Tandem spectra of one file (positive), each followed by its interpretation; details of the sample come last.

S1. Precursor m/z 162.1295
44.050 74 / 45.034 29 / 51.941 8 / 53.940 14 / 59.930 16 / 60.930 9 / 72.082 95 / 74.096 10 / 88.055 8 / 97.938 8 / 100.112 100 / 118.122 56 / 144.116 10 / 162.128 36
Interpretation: Low-mass fragments fit 100.112 C6H14N+, 74.096 C4H12N+, 44.050 C2H6N+. Eluted at 70.2 min.

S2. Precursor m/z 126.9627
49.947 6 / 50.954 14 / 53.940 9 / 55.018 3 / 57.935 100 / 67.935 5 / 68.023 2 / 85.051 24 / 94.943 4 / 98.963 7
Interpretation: Reads as inorganic or metal-containing ion. Estimated probability 0.80. Eluted at 70.2 min.

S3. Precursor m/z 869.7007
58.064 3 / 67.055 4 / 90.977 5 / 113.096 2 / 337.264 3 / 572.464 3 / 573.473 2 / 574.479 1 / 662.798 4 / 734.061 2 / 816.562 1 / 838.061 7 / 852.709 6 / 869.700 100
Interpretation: Ion formula C53H98KO6+; adduct and structure open. This ion alone may not settle the call. Eluted at 70.2 min.

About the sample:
Organism or sample type: Homo sapiens
MS platform: 6545 Q-TOF LC/MS
Title: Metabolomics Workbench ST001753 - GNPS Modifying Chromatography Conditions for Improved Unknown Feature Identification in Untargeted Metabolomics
